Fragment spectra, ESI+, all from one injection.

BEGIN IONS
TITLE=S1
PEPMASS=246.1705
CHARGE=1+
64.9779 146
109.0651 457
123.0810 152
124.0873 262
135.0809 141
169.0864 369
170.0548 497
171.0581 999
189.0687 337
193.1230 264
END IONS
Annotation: Best ion formula, uncertain: C12H24NO4+. RT 180 s.

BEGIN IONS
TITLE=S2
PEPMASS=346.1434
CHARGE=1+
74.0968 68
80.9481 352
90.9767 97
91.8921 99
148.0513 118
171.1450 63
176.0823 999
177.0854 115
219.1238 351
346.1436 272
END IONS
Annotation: [M+H]+ of C17H20ClN5O; best candidate, uncertain: O=c1n(CCCNCCNc2cccc(Cl)c2)nc2ccccn12. RT 191 s.
Ranked candidates for C17H20ClN5O [M+H]+: 0.56 O=c1n(CCCNCCNc2cccc(Cl)c2)nc2ccccn12; 0.44 something else

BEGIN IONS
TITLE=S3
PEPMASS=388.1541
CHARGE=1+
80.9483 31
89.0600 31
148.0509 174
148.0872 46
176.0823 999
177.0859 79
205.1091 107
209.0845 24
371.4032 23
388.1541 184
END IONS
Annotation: [M+H]+ of C19H22ClN5O2; best candidate, uncertain: 4'-hydroxytrazodone, O=c1n(CCCN2CCN(c3ccc(O)c(Cl)c3)CC2)nc2ccccn12. Likely class: Diazinanes. RT 201 s.
Ranked candidates for C19H22ClN5O2 [M+H]+: 0.61 4'-hydroxytrazodone, O=c1n(CCCN2CCN(c3ccc(O)c(Cl)c3)CC2)nc2ccccn12; 0.04 O=c1n(CCC[N+]2([O-])CCN(c3cccc(Cl)c3)CC2)nc2ccccn12; 0.35 something else

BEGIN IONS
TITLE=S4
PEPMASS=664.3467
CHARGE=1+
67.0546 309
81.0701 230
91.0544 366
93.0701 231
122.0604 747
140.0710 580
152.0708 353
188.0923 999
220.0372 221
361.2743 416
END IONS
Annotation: Likely formula C31H54NO12P ([M+H]+, ion C31H55NO12P+). RT 299 s.
Ranked candidates for C31H54NO12P [M+H]+: 0.14 CCCCCC=CCC=CCC=CCC=CCCCC(=O)OC(CO)COP(=O)(O)OCCNCC1(O)OCC(O)C(O)C1O (in silico); 0.08 CCCCCC=CCC=CCC=CCC=CCCCC(=O)OCC(O)COP(=O)(O)OCCNCC1(O)OCC(O)C(O)C1O (in silico); 0.78 something else

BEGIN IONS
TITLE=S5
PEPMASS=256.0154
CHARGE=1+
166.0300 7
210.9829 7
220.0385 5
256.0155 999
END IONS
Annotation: Mass differences fit HCl to 220.0385. [M+H]+ of C9H7Cl2N5, probably lamotrigine, Nc1nnc(-c2cccc(Cl)c2Cl)c(N)n1. Likely class: Benzene and substituted derivatives. RT 158 s.
Ranked candidates for C9H7Cl2N5 [M+H]+: 0.83 lamotrigine, Nc1nnc(-c2cccc(Cl)c2Cl)c(N)n1; 0.08 6-(2,4-dichlorophenyl)-1,2,4-triazine-3,5-diamine, Nc1nnc(-c2ccc(Cl)cc2Cl)c(N)n1; 0.05 6-(2,6-dichlorophenyl)-1,2,4-triazine-3,5-diamine, Nc1nnc(-c2c(Cl)cccc2Cl)c(N)n1; 0.04 something else

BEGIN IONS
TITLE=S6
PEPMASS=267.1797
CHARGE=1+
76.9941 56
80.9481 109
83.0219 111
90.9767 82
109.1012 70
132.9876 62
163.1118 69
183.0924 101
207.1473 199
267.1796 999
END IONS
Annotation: Fragments with one fitting formula: 163.1118 C11H15O+. Formula: undetermined. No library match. RT 224 s.

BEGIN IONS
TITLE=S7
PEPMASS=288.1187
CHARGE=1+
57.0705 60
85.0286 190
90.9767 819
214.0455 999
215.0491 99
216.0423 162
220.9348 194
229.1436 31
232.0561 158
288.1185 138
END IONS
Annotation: Mass differences fit C4H8 to 232.0561. Fragments with one fitting formula: 85.0286 C4H5O2+, 57.0705 C4H9+. Formula: undetermined. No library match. RT 210 s.

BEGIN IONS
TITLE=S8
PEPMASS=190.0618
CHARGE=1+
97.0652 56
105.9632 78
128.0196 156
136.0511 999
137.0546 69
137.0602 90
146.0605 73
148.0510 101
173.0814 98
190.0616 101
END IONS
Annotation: Mass differences fit C2H2O to 148.0510. Best ion formula, uncertain: C9H8N3O2+. Another ion of the same compound would help confirm this. RT 92 s.

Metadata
Sample origin: Homo sapiens
Mass spectrometer: Q Exactive
This injection: material: serum
Study: U19 T1000 Serum Untargeted Metabolomics
